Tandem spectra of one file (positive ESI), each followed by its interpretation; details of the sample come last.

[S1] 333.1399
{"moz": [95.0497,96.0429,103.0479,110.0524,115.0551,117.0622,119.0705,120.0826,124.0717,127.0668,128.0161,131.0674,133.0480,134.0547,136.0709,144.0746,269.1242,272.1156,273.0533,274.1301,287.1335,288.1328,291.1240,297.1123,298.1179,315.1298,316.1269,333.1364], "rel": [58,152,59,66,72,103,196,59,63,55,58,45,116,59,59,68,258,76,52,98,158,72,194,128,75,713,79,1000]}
Neutral losses: H2O to 315.1298, CH2O2 to 287.1335, CH2O2 + H2O to 269.1242. By mass alone: 144.0746 C5H10N3O2+. Ranked ion formulas (unconfirmed): C12H21N4O7+ 0.28. Retention time: 6.6 min.

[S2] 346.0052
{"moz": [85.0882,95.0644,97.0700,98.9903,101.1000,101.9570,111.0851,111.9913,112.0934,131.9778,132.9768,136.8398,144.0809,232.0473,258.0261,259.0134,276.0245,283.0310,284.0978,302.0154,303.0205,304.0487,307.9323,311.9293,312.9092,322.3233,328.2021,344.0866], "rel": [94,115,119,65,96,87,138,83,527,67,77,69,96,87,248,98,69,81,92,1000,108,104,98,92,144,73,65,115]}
Neutral losses: CO2 to 302.0154. By mass alone: 144.0809 C10H10N+. Retention time: 4.4 min.

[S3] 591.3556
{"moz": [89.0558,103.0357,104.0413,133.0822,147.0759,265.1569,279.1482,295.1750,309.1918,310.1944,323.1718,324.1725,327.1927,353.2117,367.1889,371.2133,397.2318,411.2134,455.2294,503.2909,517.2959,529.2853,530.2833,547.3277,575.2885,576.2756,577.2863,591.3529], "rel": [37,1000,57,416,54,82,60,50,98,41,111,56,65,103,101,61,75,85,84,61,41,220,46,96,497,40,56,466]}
Ion formula probably C26H55O14+. A better scan would help confirm this. Some main peaks are unassigned, so the spectrum may be mixed. Retention time: 5.7 min.

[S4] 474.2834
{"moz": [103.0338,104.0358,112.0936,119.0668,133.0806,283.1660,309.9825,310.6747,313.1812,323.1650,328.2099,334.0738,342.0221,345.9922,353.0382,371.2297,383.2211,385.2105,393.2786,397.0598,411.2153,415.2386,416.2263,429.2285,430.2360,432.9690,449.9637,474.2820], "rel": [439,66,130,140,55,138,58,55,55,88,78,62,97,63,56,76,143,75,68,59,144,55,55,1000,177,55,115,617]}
Neutral losses: C2H7N to 429.2285, C3H9NO2 to 383.2211. Retention time: 4.5 min.

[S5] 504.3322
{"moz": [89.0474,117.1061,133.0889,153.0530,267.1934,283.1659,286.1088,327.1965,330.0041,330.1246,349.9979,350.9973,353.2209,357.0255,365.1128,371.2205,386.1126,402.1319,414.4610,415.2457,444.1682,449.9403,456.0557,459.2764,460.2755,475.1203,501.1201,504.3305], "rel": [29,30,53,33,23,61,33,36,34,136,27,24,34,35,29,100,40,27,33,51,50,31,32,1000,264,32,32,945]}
Neutral losses: C2H7N to 459.2764. Ranked ion formulas (unconfirmed): C26H50NO6S+ 0.11. Retention time: 4.8 min.

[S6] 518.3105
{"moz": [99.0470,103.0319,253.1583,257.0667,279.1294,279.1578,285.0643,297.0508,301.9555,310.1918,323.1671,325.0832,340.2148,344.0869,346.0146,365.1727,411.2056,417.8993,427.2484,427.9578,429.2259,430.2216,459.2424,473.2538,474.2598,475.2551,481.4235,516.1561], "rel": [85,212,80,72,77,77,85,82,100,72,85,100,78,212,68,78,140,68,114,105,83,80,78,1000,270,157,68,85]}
Neutral losses: C2H7N to 473.2538, C3H9NO2 to 427.2484. Retention time: 4.9 min.

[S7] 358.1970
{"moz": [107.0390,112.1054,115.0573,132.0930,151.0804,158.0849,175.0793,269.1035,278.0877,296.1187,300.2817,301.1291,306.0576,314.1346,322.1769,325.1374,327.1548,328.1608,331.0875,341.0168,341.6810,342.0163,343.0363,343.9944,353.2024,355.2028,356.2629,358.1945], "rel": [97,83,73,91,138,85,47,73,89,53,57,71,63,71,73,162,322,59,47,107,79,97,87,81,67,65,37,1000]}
Neutral losses: CH5N to 327.1548, 2 H2O to 322.1769. Retention time: 6.2 min.

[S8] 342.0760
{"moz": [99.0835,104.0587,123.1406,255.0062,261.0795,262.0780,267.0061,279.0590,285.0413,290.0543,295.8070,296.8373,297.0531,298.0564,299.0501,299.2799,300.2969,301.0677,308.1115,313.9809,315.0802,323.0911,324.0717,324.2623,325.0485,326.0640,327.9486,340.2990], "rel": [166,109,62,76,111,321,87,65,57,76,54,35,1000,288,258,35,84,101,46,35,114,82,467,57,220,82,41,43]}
Neutral losses: NH3 to 325.0485, CH3NO to 297.0531. Retention time: 6.4 min.

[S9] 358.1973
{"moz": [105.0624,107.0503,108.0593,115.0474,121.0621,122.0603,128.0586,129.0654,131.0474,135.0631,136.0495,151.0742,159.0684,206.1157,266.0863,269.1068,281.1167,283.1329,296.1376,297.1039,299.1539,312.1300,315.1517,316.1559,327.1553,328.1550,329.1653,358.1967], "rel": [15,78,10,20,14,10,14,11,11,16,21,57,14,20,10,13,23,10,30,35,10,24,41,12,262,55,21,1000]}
Ion formula probably C21H28NO4+. A better scan would help confirm this. Confidence 0.84. Retention time: 5.6 min.
Annotated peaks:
358.1967: precursor
328.1550: C19H22NO4+ loss of C2H6
327.1553: C20H23O4+ loss of CH5N
281.1167: C18H17O3+ loss of C3H11NO
206.1157: C12H16NO2+
151.0742: C9H11O2+
135.0631: C5H11O4+
131.0474: C9H7O+
107.0503: C7H7O+

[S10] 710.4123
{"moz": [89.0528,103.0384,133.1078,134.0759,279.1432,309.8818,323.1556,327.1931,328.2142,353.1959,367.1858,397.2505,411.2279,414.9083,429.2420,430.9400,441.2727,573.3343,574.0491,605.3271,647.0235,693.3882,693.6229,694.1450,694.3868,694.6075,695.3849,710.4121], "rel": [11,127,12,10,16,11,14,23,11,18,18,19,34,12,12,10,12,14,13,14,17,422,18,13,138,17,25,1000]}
Neutral losses: NH3 to 693.3882. By mass alone: 103.0384 C4H7O3+. Ranked ion formulas (unconfirmed): C43H56N3O6+ 0.16; C37H60NO12+ 0.11. Retention time: 6.3 min.

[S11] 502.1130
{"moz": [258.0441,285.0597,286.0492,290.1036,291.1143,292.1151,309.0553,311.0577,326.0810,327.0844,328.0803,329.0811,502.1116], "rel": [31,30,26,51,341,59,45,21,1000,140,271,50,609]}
[M+H]+ of C24H21ClFN3O6; best candidate, uncertain: Cc1n2c(c[n+]1C1OC(C(=O)[O-])C(O)C(O)C1O)CN=C(c1ccccc1F)c1cc(Cl)ccc1-2. Class: Benzodiazepines. Confidence 0.68. Retention time: 6.5 min.
Structure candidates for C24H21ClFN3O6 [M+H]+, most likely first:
Cc1n2c(c[n+]1C1OC(C(=O)[O-])C(O)C(O)C1O)CN=C(c1ccccc1F)c1cc(Cl)ccc1-2, p=0.68
something else, p=0.32

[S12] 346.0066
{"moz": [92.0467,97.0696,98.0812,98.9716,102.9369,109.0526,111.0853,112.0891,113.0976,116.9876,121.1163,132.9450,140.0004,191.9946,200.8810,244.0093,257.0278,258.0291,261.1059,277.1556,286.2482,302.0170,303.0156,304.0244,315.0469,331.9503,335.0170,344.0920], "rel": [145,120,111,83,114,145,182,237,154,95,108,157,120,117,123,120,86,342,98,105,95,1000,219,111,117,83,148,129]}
Neutral losses: CO2 to 302.0170. Ranked ion formulas (unconfirmed): C8H14NO10P2+ 0.18. Retention time: 5.3 min.

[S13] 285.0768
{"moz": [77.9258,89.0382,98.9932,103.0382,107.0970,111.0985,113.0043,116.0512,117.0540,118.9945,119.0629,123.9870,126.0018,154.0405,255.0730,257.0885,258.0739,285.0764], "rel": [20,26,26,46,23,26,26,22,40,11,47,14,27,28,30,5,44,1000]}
By mass alone: 117.0540 C5H9O3+, 103.0382 C4H7O3+. Retention time: 5.4 min.

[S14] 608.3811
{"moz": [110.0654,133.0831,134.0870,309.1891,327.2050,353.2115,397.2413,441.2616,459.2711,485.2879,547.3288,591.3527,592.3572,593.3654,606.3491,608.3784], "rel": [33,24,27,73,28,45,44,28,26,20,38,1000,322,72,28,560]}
[M+NH4]+ of C26H54O14, probably HO-PEG13-OH, OCCOCCOCCOCCOCCOCCOCCOCCOCCOCCOCCOCCOCCO. Confidence 0.74. Retention time: 5.7 min.
Structure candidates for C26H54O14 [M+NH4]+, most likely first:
HO-PEG13-OH, OCCOCCOCCOCCOCCOCCOCCOCCOCCOCCOCCOCCOCCO, p=0.74
something else, p=0.26
Annotated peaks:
608.3784: precursor
591.3527: C26H55O14+ loss of NH3
309.1891: C14H29O7+ (*CCOCCOCCOCCOCCOCCOCCO)

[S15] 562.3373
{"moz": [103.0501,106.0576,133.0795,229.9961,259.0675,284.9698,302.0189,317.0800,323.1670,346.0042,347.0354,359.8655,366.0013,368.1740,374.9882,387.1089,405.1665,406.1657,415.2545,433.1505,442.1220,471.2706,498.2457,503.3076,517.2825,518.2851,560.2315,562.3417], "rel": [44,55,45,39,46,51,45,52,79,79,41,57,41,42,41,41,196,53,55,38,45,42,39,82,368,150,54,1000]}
Neutral losses: C2H7N to 517.2825, C3H9NO2 to 471.2706. Retention time: 5.3 min.

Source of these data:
Source: Homo sapiens
MS platform: micrOTOF-Q II
Study design: Hospitalized patients with moderate or severe COVID-19 were enrolled in a randomized trial of chloroquine plus placebo versus chloroquine plus colchicine. Blood samples were profiled by LC-MS metabolomics to describe the clinical profile and systemic inflammation.
Run details: clinical group: COVID-19 (SARS-CoV-2), hospitalized; material: blood; method: reverse phase C18, ESI positive, micrOTOF-Q II; extract: acetonitrile-methanol (1:1)
Project: Randomized clinical trial for the treatment of moderate to severe cases of the disease caused by the new coronavirus-2019 with chloroquine and placebo versus chloroquine and colchicine
